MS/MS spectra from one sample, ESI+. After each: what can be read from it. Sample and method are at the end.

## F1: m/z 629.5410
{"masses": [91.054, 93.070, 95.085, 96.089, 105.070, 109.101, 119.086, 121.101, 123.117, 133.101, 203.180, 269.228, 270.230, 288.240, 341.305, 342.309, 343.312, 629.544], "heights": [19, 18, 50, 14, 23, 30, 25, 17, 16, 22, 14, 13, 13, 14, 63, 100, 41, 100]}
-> Ion formula probably C41H71O4+. What was isolated is the M+2 isotope of that ion. (p = 0.55). RT = 50.0 min

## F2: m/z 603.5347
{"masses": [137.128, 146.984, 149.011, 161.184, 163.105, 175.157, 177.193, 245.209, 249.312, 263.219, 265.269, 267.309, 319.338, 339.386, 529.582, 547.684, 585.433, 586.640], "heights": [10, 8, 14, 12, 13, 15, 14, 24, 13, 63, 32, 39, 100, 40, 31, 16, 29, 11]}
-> Ion formula probably C39H71O4+. This scan alone may not settle the call. RT = 50.3 min

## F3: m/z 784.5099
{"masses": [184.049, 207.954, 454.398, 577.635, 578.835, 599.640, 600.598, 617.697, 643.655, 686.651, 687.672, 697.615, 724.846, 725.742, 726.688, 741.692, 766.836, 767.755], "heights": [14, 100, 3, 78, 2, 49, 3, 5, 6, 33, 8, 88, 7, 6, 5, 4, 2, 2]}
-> Ion formula probably C40H76NNaO10P+. Another ion of the same compound would help confirm this. Much of the strong signal is not assigned to this ion. RT = 50.6 min

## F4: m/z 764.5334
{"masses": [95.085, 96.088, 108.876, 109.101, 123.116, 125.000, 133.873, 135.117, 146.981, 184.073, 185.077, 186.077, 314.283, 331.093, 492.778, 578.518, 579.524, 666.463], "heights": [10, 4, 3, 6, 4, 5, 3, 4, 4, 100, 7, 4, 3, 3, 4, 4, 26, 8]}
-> Low-mass fragments fit 109.101 C8H13+, 95.085 C7H11+. Formula: undetermined. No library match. RT = 50.7 min

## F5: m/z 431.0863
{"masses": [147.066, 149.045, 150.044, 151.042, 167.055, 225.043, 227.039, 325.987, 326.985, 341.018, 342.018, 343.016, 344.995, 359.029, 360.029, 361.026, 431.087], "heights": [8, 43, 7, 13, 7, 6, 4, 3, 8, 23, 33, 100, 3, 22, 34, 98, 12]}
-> Reads as metal adduct ion. (p = 0.54). RT = 50.9 min

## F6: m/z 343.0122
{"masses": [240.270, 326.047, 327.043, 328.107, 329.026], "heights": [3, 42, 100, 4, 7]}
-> Reads as inorganic or metal-containing ion. This scan alone may not settle the call. (p = 0.78). RT = 51.0 min

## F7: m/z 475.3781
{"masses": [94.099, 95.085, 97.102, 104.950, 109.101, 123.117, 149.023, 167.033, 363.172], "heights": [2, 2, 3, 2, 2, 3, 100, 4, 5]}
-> Likely formula C30H50O4 ([M+H]+, ion C30H51O4+). Likely class: Benzene and substituted derivatives. (p = 0.95). RT = 51.2 min.
Assigned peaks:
m/z 167.033 C8H7O4+
m/z 149.023 C8H5O3+
Ranked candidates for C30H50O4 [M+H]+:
0.30 Diundecyl phthalate, CCCCCCCCCCCOC(=O)c1ccccc1C(=O)OCCCCCCCCCCC
0.11 bis(9-methyldecyl) benzene-1,2-dicarboxylate, CC(C)CCCCCCCCOC(=O)c1ccccc1C(=O)OCCCCCCCCC(C)C
0.08 2-docosoxycarbonylbenzoic acid, CCCCCCCCCCCCCCCCCCCCCCOC(=O)c1ccccc1C(=O)O
0.05 1-O-decyl 2-O-dodecyl benzene-1,2-dicarboxylate, CCCCCCCCCCCCOC(=O)c1ccccc1C(=O)OCCCCCCCCCC
0.04 diundecan-2-yl benzene-1,2-dicarboxylate, CCCCCCCCCC(C)OC(=O)c1ccccc1C(=O)OC(C)CCCCCCCCC
0.42 something else

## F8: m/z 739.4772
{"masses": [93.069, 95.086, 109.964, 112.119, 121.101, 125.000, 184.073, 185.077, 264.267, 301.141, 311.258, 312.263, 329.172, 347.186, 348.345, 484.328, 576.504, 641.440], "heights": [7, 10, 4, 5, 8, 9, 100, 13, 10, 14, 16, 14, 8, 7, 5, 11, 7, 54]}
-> Low-mass fragments fit 121.101 C9H13+, 95.086 C7H11+, 93.069 C7H9+. Formula: undetermined. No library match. RT = 51.5 min

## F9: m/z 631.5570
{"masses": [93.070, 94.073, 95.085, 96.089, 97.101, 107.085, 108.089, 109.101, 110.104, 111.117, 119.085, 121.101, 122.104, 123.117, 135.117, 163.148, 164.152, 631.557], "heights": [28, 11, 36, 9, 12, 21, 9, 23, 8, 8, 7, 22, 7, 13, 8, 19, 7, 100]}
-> Low-mass fragments fit 163.148 C12H19+, 135.117 C10H15+, 123.117 C9H15+, 121.101 C9H13+, 119.085 C9H11+, 111.117 C8H15+, 109.101 C8H13+, 107.085 C8H11+, 97.101 C7H13+, 95.085 C7H11+, 93.070 C7H9+. Candidate ion formulas, none certain: C41H76O2P+, score 0.51; C43H71N2O+, score 0.48. The first would be C41H75O2P as [M+H]+. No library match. RT = 51.5 min

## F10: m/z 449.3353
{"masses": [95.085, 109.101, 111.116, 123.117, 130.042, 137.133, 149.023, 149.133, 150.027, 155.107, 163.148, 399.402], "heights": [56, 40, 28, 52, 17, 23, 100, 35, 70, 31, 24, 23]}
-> Low-mass fragments fit 163.148 C12H19+, 155.107 C9H15O2+, 149.133 C11H17+, 137.133 C10H17+, 123.117 C9H15+, 111.116 C8H15+, 109.101 C8H13+, 95.085 C7H11+. Formula: undetermined. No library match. RT = 51.7 min

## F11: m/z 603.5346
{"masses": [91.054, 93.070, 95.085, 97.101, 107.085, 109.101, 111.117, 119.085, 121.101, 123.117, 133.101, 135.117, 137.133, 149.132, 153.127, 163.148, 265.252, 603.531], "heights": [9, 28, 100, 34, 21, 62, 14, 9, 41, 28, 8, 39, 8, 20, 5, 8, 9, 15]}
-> Likely formula C39H72O5 ([M+H-H2O]+, ion C39H71O4+). Likely class: Glycerolipids. (p = 0.89). RT = 52.1 min.
Assigned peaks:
m/z 603.531 C39H71O4+ precursor
m/z 265.252 C18H33O+
m/z 163.148 C12H19+
m/z 153.127 C10H17O+
m/z 149.132 C11H17+
m/z 137.133 C10H17+
m/z 135.117 C10H15+
m/z 133.101 C10H13+
m/z 123.117 C9H15+
m/z 121.101 C9H13+
m/z 119.085 C9H11+
m/z 111.117 C8H15+
m/z 109.101 C8H13+
m/z 107.085 C8H11+
m/z 97.101 C7H13+
m/z 95.085 C7H11+
m/z 93.070 C7H9+
m/z 91.054 C7H7+

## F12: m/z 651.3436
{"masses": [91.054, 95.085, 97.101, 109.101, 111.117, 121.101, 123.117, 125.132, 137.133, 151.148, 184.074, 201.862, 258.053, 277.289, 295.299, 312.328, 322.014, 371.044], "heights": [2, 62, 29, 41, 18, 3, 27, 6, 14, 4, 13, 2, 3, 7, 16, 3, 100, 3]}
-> Low-mass fragments fit 137.133 C10H17+, 125.132 C9H17+, 123.117 C9H15+, 111.117 C8H15+, 109.101 C8H13+, 97.101 C7H13+, 95.085 C7H11+. Formula: undetermined. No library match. RT = 52.2 min

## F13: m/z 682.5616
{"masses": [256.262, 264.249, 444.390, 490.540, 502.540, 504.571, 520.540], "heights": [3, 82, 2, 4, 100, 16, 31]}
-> Reads as inorganic or metal-containing ion. (p = 0.80). RT = 52.9 min

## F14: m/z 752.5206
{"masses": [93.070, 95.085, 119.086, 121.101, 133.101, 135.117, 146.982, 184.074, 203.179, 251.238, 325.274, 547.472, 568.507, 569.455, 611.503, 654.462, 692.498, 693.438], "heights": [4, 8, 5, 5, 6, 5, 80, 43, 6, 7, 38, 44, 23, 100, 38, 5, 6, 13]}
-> Ion formula probably C40H76NNaO8P+. (p = 0.54). RT = 53.3 min.
Assigned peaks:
m/z 692.498 C38H72NNaO6P+ (loss of C2H4O2)
m/z 325.274 C20H37O3+
m/z 251.238 C17H31O+
m/z 203.179 C15H23+
m/z 146.982 C2H5NaO4P+
m/z 135.117 C10H15+
m/z 133.101 C10H13+
m/z 121.101 C9H13+
m/z 119.086 C9H11+
m/z 95.085 C7H11+
m/z 93.070 C7H9+

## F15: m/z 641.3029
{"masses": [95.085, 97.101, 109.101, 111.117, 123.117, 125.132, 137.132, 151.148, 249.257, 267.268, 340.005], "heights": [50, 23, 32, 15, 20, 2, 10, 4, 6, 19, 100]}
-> Low-mass fragments fit 137.132 C10H17+, 123.117 C9H15+, 111.117 C8H15+, 109.101 C8H13+, 97.101 C7H13+, 95.085 C7H11+. Formula: undetermined. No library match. RT = 53.4 min

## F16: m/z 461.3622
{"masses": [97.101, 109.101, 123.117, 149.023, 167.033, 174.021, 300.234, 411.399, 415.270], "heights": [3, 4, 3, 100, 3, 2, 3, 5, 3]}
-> Tentatively 1-O-decyl 2-O-(9-methyldecyl) benzene-1,2-dicarboxylate, CCCCCCCCCCOC(=O)c1ccccc1C(=O)OCCCCCCCCC(C)C or a related isomer (C29H48O4, [M+H]+). Likely class: Benzene and substituted derivatives. (p = 0.52). RT = 53.5 min.
Assigned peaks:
m/z 149.023 C8H5O3+
m/z 109.101 C8H13+
Ranked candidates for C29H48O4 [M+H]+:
0.25 1-O-decyl 2-O-undecyl benzene-1,2-dicarboxylate, CCCCCCCCCCCOC(=O)c1ccccc1C(=O)OCCCCCCCCCC
0.04 CCCCCCCCCCCCCCOC(=O)c1ccccc1C(=O)OC(C(C)C)C(C)C
0.03 2-O-heptan-2-yl 1-O-tetradecyl benzene-1,2-dicarboxylate, CCCCCCCCCCCCCCOC(=O)c1ccccc1C(=O)OC(C)CCCCC
0.03 1-O-decyl 2-O-(9-methyldecyl) benzene-1,2-dicarboxylate, CCCCCCCCCCOC(=O)c1ccccc1C(=O)OCCCCCCCCC(C)C
0.65 something else

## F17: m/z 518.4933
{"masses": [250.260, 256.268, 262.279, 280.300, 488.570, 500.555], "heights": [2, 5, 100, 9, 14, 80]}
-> Ion formula C34H64NO2+; adduct and structure open. This scan alone may not settle the call. Much of the strong signal is not assigned to this ion. RT = 53.6 min

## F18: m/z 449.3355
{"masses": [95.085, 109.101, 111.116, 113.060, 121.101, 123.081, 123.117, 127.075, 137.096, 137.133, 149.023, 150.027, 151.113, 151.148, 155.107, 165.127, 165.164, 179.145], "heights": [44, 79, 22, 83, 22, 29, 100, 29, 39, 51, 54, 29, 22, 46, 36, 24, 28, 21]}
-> Low-mass fragments fit 165.164 C12H21+, 155.107 C9H15O2+, 151.148 C11H19+, 137.133 C10H17+, 127.075 C7H11O2+, 123.117 C9H15+, 123.081 C8H11O+, 121.101 C9H13+, 111.116 C8H15+, 109.101 C8H13+, 95.085 C7H11+. Candidate ion formulas, none certain: C26H45N2O4+, score 0.21. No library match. RT = 53.9 min

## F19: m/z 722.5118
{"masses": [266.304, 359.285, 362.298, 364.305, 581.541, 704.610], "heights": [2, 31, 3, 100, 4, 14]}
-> Ion formula C41H73NO7P+; adduct and structure open. This scan alone may not settle the call. RT = 54.3 min

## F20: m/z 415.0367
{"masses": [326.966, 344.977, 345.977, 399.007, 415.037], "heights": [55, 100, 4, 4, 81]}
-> Reads as inorganic or metal-containing ion. (p = 0.80). RT = 55.9 min

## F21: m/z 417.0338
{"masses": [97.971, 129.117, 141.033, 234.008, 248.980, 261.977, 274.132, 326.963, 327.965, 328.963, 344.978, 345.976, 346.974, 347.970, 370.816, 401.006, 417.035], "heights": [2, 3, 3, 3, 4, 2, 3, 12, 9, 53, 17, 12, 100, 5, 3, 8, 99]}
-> Reads as inorganic or metal-containing ion. (p = 0.80). RT = 56.0 min

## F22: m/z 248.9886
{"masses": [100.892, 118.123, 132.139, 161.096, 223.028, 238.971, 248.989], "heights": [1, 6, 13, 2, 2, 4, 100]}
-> Formula: undetermined. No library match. RT = 56.1 min

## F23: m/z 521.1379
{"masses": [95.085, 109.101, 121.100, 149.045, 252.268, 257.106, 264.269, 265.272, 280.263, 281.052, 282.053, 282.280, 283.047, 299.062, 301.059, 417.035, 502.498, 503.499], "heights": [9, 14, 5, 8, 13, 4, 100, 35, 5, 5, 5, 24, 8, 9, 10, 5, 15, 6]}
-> Low-mass fragments fit 121.100 C9H13+, 109.101 C8H13+, 95.085 C7H11+. Formula: undetermined. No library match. RT = 56.1 min

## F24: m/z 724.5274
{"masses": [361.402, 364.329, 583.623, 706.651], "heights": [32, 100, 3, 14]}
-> Ion formula C41H75NO7P+; adduct and structure open. This scan alone may not settle the call. RT = 56.2 min

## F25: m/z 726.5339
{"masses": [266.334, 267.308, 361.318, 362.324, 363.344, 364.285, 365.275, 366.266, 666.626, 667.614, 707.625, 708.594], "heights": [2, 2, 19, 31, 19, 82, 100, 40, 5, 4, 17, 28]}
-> Ion formula probably C41H75NO7P+. What was isolated is the M+2 isotope of that ion. RT = 56.3 min

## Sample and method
Organism: Homo sapiens
Acquired on: LTQ Orbitrap Velos
Run details: time: 12 h; material: primary lung fibroblasts; method: lipidomics LC-MS/MS, positive mode, HSS T3, LTQ Orbitrap Velos; treatment: mock infection (no virus)
Project: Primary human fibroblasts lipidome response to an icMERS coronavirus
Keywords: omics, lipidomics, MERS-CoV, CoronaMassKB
